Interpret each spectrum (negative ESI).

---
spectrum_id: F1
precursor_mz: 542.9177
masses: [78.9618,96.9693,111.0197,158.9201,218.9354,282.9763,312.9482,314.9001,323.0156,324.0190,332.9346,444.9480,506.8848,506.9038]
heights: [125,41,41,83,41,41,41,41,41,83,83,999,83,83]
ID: Reads as inorganic or metal-containing ion. Retention time: 7.9 min.

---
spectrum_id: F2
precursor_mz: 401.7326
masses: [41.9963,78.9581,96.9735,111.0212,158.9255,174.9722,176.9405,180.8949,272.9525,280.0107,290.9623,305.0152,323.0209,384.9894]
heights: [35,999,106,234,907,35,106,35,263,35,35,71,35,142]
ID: Reads as inorganic or metal-containing ion. Retention time: 7.9 min.

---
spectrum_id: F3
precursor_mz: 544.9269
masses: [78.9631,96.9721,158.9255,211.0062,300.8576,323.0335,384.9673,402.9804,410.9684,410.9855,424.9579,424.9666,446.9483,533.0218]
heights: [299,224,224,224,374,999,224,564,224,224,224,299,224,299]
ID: Reads as inorganic or metal-containing ion. Retention time: 7.9 min.

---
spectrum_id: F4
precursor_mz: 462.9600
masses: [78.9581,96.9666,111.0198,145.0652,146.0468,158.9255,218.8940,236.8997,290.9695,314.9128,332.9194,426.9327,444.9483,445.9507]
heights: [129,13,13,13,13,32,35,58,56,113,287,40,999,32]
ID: Reads as inorganic or metal-containing ion. Retention time: 8.0 min.

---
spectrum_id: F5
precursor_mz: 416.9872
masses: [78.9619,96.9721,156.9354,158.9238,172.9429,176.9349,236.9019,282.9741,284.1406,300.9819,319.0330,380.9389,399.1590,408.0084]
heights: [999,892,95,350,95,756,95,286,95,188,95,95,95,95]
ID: Reads as inorganic or metal-containing ion. Retention time: 8.0 min.

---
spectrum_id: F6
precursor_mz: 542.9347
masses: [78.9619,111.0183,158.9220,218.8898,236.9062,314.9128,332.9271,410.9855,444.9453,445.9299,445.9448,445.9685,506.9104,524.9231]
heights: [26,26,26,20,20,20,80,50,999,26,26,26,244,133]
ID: Reads as inorganic or metal-containing ion. Retention time: 8.0 min.

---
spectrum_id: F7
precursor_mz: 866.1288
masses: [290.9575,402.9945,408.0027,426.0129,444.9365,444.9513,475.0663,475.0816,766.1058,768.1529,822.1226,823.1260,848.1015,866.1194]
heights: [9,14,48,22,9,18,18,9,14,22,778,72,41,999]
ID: [M-H]- of C25H40N7O19P3S, probably Methylmalonyl-CoA, CC(C(=O)O)C(=O)SCCNC(=O)CCNC(=O)C(O)C(C)(C)COP(=O)(O)OP(=O)(O)OCC1OC(n2cnc3c(N)ncnc32)C(O)C1OP(=O)(O)O. Retention time: 8.0 min.

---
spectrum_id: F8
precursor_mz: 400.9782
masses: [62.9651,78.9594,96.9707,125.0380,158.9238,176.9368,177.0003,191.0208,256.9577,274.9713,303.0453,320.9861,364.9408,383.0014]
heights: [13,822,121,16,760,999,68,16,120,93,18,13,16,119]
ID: Reads as inorganic or metal-containing ion. The spectrum may be mixed. Retention time: 8.0 min.

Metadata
Organism: Homo sapiens
Instrument: ABI Sciex 6600 TripleTOF
Genotype: wild type
Strain: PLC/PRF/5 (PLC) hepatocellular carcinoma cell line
Material: Cultured cells
This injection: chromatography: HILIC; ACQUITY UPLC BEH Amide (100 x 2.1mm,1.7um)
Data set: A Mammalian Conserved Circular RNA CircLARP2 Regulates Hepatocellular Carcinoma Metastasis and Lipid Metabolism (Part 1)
